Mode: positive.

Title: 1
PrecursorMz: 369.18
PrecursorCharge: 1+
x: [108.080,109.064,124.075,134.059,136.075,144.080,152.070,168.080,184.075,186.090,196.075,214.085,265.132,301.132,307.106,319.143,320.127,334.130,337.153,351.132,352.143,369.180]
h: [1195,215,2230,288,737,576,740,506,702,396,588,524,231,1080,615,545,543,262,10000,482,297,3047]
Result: Fragments with one fitting formula: 152.070 C8H10NO2+, 144.080 C10H10N+, 136.075 C8H10NO+, 124.075 C7H10NO+, 108.080 C7H10N+. Retention 3.8 min.

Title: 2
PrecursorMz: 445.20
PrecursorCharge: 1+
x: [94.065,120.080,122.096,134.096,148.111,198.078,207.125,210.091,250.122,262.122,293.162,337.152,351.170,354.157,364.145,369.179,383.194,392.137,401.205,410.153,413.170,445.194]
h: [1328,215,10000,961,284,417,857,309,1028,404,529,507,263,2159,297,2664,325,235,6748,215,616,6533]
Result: Fragments with one fitting formula: 134.096 C9H12N+, 122.096 C8H12N+, 94.065 C6H8N+. Retention 3.9 min.

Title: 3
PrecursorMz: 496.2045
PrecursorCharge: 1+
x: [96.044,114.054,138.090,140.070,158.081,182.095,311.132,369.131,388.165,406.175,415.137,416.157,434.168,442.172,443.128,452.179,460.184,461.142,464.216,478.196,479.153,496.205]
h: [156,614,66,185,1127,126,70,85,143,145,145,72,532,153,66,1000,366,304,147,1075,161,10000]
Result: Fragments with one fitting formula: 158.081 C7H12NO3+, 140.070 C7H10NO2+, 138.090 C8H12NO+, 114.054 C5H8NO2+, 96.044 C5H6NO+. Retention 3.8 min.

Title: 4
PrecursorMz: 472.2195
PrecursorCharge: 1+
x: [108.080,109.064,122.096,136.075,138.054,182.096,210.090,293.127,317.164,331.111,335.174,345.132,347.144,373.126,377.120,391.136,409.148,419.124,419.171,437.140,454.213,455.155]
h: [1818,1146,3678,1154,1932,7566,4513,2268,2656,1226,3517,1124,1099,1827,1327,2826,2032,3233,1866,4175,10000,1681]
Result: Fragments with one fitting formula: 138.054 C7H8NO2+, 136.075 C8H10NO+, 122.096 C8H12N+, 109.064 C7H9O+, 108.080 C7H10N+. Retention 4.3 min.

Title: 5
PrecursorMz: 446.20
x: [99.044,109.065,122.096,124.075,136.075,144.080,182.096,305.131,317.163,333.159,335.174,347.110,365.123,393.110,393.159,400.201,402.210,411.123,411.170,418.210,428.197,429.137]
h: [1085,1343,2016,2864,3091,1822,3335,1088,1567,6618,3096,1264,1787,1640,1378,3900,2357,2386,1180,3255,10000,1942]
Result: Fragments with one fitting formula: 144.080 C10H10N+, 136.075 C8H10NO+, 124.075 C7H10NO+, 122.096 C8H12N+, 109.065 C7H9O+. Possible markers: 136.075 (tyrosine immonium). Retention 4.0 min.

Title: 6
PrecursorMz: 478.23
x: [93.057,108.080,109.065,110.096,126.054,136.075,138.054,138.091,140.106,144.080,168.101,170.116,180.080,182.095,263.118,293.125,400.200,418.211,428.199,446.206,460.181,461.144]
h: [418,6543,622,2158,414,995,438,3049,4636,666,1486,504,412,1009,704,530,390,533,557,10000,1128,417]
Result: Fragments with one fitting formula: 168.101 C9H14NO2+, 140.106 C8H14NO+, 138.091 C8H12NO+, 110.096 C7H12N+, 108.080 C7H10N+. Retention 4.3 min.

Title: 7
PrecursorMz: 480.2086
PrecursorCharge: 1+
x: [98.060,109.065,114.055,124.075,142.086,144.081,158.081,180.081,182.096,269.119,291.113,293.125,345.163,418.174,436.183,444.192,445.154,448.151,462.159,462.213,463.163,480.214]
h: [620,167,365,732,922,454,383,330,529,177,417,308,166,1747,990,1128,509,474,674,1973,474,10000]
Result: Fragments with one fitting formula: 142.086 C7H12NO2+, 124.075 C7H10NO+, 114.055 C5H8NO2+, 109.065 C7H9O+, 98.060 C5H8NO+. Retention 3.8 min.

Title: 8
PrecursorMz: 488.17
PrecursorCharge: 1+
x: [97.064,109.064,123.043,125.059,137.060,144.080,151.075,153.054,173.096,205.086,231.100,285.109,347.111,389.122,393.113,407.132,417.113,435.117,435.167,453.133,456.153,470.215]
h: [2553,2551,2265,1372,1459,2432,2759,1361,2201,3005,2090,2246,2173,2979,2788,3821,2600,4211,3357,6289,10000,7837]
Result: Fragments with one fitting formula: 151.075 C9H11O2+, 144.080 C10H10N+, 123.043 C7H7O2+, 109.064 C7H9O+, 97.064 C6H9O+. Retention 3.8 min.

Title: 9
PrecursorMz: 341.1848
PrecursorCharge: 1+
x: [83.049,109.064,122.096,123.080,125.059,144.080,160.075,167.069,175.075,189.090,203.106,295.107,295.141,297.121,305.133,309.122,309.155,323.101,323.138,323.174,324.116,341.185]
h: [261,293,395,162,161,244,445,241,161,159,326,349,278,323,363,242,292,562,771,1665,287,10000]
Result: Fragments with one fitting formula: 144.080 C10H10N+, 123.080 C8H11O+, 122.096 C8H12N+, 109.064 C7H9O+, 83.049 C5H7O+. Retention 4.1 min.

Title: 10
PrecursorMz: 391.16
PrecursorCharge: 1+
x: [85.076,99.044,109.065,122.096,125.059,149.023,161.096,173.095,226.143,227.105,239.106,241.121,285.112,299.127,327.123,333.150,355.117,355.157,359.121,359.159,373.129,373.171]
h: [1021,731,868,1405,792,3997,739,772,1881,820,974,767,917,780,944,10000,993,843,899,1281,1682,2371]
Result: Fragments with one fitting formula: 125.059 C7H9O2+, 122.096 C8H12N+, 109.065 C7H9O+, 99.044 C5H7O2+, 85.076 C4H9N2+. Retention 4.2 min.

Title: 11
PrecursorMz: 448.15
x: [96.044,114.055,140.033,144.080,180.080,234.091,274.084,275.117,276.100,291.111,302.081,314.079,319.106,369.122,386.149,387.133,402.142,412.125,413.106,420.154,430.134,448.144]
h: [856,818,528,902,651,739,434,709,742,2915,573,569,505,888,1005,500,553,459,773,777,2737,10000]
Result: Fragments with one fitting formula: 144.080 C10H10N+, 140.033 C6H6NO3+, 114.055 C5H8NO2+, 96.044 C5H6NO+. Retention 3.9 min.

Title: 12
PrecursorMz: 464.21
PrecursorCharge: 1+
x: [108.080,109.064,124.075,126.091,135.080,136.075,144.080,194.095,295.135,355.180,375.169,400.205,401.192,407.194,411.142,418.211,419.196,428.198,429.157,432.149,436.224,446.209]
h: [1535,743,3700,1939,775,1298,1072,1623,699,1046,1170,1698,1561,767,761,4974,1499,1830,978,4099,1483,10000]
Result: Fragments with one fitting formula: 144.080 C10H10N+, 136.075 C8H10NO+, 126.091 C7H12NO+, 124.075 C7H10NO+, 108.080 C7H10N+. Retention 4.2 min.

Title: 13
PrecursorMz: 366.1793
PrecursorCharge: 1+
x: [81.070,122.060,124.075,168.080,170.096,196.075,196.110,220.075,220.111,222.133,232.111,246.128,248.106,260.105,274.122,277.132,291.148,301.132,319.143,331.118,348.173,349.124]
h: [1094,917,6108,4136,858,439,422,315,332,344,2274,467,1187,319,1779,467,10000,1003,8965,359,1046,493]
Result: Fragments with one fitting formula: 170.096 C12H12N+, 124.075 C7H10NO+, 122.060 C7H8NO+, 81.070 C6H9+. Retention 3.8 min.

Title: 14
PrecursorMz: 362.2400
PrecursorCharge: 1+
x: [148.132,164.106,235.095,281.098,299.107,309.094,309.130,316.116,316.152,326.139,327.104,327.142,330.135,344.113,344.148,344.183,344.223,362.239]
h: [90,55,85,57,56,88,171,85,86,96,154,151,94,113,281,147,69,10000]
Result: Fragments with one fitting formula: 164.106 C10H14NO+, 148.132 C7H18NO2+. Retention 3.7 min.

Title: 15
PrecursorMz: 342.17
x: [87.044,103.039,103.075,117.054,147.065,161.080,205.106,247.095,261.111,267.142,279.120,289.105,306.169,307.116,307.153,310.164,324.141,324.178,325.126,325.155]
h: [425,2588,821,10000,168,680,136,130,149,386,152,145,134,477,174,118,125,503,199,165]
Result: Fragments with one fitting formula: 161.080 C7H13O4+, 117.054 C5H9O3+, 103.075 C5H11O2+, 103.039 C4H7O3+. Retention 3.8 min.

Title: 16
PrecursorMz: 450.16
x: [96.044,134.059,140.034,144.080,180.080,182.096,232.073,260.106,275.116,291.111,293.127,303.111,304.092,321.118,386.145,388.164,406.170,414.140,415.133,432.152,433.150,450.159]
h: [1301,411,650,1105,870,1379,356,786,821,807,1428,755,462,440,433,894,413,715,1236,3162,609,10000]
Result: Fragments with one fitting formula: 144.080 C10H10N+, 140.034 C6H6NO3+, 96.044 C5H6NO+. Retention 3.9 min.

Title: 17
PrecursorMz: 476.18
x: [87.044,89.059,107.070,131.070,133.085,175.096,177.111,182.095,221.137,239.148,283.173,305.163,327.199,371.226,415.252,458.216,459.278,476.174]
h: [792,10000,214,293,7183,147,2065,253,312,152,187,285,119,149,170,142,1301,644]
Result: Fragments with one fitting formula: 133.085 C6H13O3+, 89.059 C4H9O2+, 87.044 C4H7O2+. Possible markers: 133.085 (polyethylene glycol unit), 89.059 (polyethylene glycol unit). Retention 4.0 min.

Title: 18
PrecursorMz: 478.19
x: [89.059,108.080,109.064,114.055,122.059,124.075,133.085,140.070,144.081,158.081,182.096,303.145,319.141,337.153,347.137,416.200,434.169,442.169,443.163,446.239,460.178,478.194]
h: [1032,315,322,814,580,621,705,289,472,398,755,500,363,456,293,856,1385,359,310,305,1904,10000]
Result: Fragments with one fitting formula: 133.085 C6H13O3+, 124.075 C7H10NO+, 122.059 C7H8NO+, 114.055 C5H8NO2+, 89.059 C4H9O2+. Possible markers: 133.085 (polyethylene glycol unit), 89.059 (polyethylene glycol unit). Retention 3.9 min.

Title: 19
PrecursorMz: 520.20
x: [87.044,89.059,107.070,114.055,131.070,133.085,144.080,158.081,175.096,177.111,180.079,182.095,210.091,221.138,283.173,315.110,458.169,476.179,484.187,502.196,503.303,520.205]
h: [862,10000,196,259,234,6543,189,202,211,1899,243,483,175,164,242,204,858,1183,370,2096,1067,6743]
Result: Fragments with one fitting formula: 133.085 C6H13O3+, 89.059 C4H9O2+, 87.044 C4H7O2+. Possible markers: 133.085 (polyethylene glycol unit), 89.059 (polyethylene glycol unit). Retention 4.2 min.

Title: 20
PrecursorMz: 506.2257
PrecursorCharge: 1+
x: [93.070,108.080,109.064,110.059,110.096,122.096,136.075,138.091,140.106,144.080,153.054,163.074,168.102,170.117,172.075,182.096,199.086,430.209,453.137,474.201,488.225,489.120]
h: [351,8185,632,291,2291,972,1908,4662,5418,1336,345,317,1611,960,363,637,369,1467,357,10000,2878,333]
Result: Fragments with one fitting formula: 140.106 C8H14NO+, 138.091 C8H12NO+, 136.075 C8H10NO+, 110.096 C7H12N+, 108.080 C7H10N+. Possible markers: 136.075 (tyrosine immonium). Retention 3.9 min.

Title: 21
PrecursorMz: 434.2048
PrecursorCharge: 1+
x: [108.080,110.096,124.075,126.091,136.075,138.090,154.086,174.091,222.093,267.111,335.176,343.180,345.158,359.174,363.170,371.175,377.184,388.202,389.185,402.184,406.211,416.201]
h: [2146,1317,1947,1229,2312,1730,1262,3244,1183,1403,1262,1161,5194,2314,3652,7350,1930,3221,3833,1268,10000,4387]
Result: Fragments with one fitting formula: 138.090 C8H12NO+, 136.075 C8H10NO+, 124.075 C7H10NO+, 110.096 C7H12N+, 108.080 C7H10N+. Possible markers: 136.075 (tyrosine immonium). Retention 4.1 min.

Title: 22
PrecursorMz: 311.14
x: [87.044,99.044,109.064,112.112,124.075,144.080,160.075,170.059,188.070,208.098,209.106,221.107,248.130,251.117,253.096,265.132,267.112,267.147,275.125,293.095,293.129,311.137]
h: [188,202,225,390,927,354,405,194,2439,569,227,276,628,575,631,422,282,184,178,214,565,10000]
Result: Fragments with one fitting formula: 144.080 C10H10N+, 124.075 C7H10NO+, 112.112 C7H14N+, 109.064 C7H9O+, 99.044 C5H7O2+. Retention 4.2 min.

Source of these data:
Source given for the study: environmental samples
Instrument: Q Exactive
Study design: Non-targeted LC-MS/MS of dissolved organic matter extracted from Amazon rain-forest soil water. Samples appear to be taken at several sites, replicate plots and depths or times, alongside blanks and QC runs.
Extract: solid phase extraction (PPL), methanol
Method: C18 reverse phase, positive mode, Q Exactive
Material: soil dissolved organic matter
Setting: Amazon rain-forest soil
Dataset: Soil DOM
Keywords: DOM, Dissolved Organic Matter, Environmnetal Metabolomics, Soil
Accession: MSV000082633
